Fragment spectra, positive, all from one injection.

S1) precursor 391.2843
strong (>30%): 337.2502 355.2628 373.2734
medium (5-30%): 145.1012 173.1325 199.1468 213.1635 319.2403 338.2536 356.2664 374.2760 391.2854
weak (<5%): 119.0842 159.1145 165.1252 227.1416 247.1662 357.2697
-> Ion formula C24H39O4+; adduct and structure open. Likely class: Steroids and steroid derivatives. This scan alone may not settle the call. tR 293 s.
Possible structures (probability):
3a,7k-chenodeoxy-cholic-acid, CC(CCC(=O)O)C1CCC2C3C(=O)CC4CC(O)CCC4(C)C3CCC12C as [M+H]+, p=12%
1alpha-Hydroxy-3-oxo-5beta-cholan-24-oic Acid, CC(CCC(=O)O)C1CCC2C3CCC4CC(=O)CC(O)C4(C)C3CCC12C as [M+H]+, p=6%
3beta-Hydroxy-11-oxo-5beta-cholan-24-oic Acid, CC(CCC(=O)O)C1CCC2C3CCC4CC(O)CCC4(C)C3C(=O)CC12C as [M+H]+, p=5%
CC(CCC(=O)O)C1CCC2C3C(O)CC4CC(O)CCC4(C)C3C(O)CC12C as [M+H-H2O]+, p=4%
6beta-Hydroxy-3-oxo-5beta-cholan-24-oic Acid, CC(CCC(=O)O)C1CCC2C3CC(O)C4CC(=O)CCC4(C)C3CCC12C as [M+H]+, p=4%
none of these, p=69%
Peak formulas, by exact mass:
391.2854 precursor
373.2734 C24H37O3+ (loss of H2O)
355.2628 C24H35O2+ (loss of 2 H2O)
213.1635 C16H21+ (loss of C8H18O4)
173.1325 C13H17+
145.1012 C11H13+

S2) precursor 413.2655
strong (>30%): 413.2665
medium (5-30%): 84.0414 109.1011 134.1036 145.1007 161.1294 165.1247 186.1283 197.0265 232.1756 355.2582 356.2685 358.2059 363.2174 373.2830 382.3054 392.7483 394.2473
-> Ion formula C24H38NaO4+; adduct and structure open. This ion alone may not settle the call. tR 293 s.

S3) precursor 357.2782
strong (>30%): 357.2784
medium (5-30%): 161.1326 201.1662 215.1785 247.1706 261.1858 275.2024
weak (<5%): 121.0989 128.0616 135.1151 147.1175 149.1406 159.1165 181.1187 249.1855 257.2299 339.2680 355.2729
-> Ion formula C24H37O2+; adduct and structure open. tR 295 s.

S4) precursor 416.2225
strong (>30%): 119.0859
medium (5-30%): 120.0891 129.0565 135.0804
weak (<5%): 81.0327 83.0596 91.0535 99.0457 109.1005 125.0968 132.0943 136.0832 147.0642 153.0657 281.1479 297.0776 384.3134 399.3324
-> Small ions: 135.0804 C9H11O+, 119.0859 C9H11+. tR 302 s.

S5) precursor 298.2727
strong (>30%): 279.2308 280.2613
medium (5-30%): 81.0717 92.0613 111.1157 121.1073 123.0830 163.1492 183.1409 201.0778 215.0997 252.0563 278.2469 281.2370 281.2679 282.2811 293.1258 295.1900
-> Ion formula C18H36NO2+; adduct and structure open. This scan alone may not settle the call. tR 305 s.

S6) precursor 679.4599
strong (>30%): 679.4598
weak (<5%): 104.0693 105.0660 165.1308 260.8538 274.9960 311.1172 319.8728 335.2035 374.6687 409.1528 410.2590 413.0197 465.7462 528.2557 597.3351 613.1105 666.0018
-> Ion formula probably C33H68NaO12+. This ion alone may not settle the call. tR 306 s.

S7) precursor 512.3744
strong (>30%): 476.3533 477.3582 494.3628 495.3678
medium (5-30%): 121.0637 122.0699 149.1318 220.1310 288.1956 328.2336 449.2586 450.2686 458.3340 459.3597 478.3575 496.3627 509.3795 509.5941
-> Ion C32H50NO4+, likely [M+H]+ of C32H49NO4; structure open. tR 313 s.
Peak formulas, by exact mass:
494.3628 C32H48NO3+ (loss of H2O)
476.3533 C32H46NO2+ (loss of 2 H2O)
288.1956 C18H26NO2+
149.1318 C11H17+

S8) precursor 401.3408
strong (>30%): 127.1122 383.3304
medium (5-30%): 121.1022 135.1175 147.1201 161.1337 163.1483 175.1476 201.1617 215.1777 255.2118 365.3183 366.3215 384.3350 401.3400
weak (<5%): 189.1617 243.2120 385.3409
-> Ion C27H45O2+, likely [M+H]+ of C27H44O2; structure open. This scan alone may not settle the call. tR 316 s.
Possible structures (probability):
alfacalcidol, C=C1C(=CC=C2CCCC3(C)C2CCC3C(C)CCCC(C)C)CC(O)CC1O as [M+H]+, p=31%
7alpha,25-dihydroxycholesterol, CC(CCCC(C)(C)O)C1CCC2C3C(O)C=C4CC(O)CCC4(C)C3CCC12C as [M+H-H2O]+, p=9%
3beta-hydroxy-5-cholesten-26-al, CC(C=O)CCCC(C)C1CCC2C3CC=C4CC(O)CCC4(C)C3CCC12C as [M+H]+, p=7%
25-epoxycholesterol, CC(CCC1OC1(C)C)C1CCC2C3CC=C4CC(O)CCC4(C)C3CCC12C as [M+H]+, p=7%
none of these, p=46%
Peak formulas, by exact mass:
401.3400 precursor
383.3304 C27H43O+ (loss of H2O)
255.2118 C19H27+ (loss of C8H18O2)
175.1476 C13H19+
163.1483 C12H19+
135.1175 C10H15+
127.1122 C8H15O+
121.1022 C9H13+

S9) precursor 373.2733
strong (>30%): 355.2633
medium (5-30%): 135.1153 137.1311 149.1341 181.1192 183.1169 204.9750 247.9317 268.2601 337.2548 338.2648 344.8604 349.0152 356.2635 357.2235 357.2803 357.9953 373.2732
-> Ion formula C24H37O3+; adduct and structure open. tR 317 s.

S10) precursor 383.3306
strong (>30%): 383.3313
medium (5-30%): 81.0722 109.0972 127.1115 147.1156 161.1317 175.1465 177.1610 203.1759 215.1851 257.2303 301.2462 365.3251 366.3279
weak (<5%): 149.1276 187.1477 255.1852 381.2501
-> Ion formula C27H43O+; adduct and structure open. tR 318 s.

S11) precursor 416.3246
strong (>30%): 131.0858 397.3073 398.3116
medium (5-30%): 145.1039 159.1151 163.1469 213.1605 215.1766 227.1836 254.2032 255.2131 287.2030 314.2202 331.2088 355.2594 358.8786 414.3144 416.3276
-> Small ions: 131.0858 C10H11+. tR 319 s.

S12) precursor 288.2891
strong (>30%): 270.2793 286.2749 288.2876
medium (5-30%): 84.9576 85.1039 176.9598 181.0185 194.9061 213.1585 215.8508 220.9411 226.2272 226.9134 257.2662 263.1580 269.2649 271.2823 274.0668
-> Candidate ion formulas, none certain: C17H38NO2+ (score 0.53, explains 23%). Top candidate: [M+H]+ of C17H37NO2. Neutral losses: H2O to 270.2793. tR 320 s.

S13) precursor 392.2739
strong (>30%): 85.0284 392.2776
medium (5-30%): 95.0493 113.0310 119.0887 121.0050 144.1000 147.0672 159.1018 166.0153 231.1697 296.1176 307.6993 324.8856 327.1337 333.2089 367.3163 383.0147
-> Small ions: 159.1018 C8H15O3+, 95.0493 C6H7O+, 85.0284 C4H5O2+. tR 320 s.

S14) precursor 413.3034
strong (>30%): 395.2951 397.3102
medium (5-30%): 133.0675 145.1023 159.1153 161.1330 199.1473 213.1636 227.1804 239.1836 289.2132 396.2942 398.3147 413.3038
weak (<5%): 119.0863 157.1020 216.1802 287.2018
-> Ion C27H41O3+, likely [M+H-2H2O]+ of C27H44O5; structure open. tR 321 s.

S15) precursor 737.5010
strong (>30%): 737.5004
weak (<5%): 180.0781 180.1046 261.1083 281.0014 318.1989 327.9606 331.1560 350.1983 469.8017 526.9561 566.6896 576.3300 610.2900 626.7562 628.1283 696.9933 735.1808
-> Ion formula probably C36H74NaO13+. This ion alone may not settle the call. tR 323 s.

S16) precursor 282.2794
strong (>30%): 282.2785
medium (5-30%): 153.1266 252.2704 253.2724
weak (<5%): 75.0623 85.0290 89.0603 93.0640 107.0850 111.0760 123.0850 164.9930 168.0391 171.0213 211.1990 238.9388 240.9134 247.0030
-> Ion formula probably C18H36NO+. tR 324 s.

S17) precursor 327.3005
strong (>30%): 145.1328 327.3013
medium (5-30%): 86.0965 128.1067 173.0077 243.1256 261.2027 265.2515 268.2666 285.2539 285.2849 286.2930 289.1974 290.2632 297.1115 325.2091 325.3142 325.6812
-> Ion C19H39N2O2+, likely [M+H]+ of C19H38N2O2; structure open. tR 328 s.
Possible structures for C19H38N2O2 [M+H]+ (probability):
CCCCCCCCCCCC(=O)NCCCCCNC(C)=O (in silico), p=11%
none of these, p=89%
Peak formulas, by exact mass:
327.3013 precursor
285.2539 C16H33N2O2+ (loss of C3H6)
145.1328 C7H17N2O+ (loss of C12H22O)
128.1067 C7H14NO+ (loss of C12H25NO)
86.0965 C5H12N+

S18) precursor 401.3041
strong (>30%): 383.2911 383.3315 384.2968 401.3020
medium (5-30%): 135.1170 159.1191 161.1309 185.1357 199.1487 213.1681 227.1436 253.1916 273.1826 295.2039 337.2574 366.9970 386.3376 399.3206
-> Small ions: 135.1170 C10H15+. tR 329 s.

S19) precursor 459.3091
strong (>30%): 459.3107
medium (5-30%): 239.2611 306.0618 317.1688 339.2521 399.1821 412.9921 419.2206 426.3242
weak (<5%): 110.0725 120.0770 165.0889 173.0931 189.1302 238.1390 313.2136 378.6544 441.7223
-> Ion formula probably C26H44NaO5+. This ion alone may not settle the call. tR 330 s.

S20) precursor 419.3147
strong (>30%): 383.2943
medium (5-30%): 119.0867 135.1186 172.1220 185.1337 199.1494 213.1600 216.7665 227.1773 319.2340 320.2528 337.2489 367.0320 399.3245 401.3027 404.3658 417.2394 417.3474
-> Ion C26H43O4+, likely [M+H]+ of C26H42O4; structure open. tR 330 s.

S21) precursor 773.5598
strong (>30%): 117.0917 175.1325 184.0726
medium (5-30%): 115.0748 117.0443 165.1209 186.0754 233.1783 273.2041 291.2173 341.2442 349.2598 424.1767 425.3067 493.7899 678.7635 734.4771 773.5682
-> Small ions: 117.0917 C6H13O2+, 117.0443 C7H5N2+. tR 341 s.

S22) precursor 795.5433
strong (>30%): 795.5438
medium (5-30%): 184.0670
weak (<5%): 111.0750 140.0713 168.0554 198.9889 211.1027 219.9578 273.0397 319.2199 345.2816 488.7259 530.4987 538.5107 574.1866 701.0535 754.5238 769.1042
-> Ion formula probably C39H80NaO14+. This ion alone may not settle the call. tR 342 s.

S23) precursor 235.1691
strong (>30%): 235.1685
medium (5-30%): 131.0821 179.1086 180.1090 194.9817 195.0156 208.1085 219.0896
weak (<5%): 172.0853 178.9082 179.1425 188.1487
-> Ion formula probably C15H23O2+. This scan alone may not settle the call. tR 344 s.

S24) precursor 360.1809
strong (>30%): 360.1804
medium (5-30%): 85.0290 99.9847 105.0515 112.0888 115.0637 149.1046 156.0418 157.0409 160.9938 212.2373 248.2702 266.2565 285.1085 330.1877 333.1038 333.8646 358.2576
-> Ion formula probably C20H26NO5+. tR 347 s.

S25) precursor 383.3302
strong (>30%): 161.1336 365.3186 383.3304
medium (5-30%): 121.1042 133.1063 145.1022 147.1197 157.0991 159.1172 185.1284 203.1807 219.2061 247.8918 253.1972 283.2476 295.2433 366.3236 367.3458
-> Ion formula probably C27H43O+. tR 348 s.

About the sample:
Organism or sample type: Homo sapiens
Acquired on: impact
Time: day 24
Clinical group: healthy
Material: feces
Extract: ethanol-water (9:1)
Method: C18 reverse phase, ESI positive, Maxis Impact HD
Dataset: Malawi Legume Study
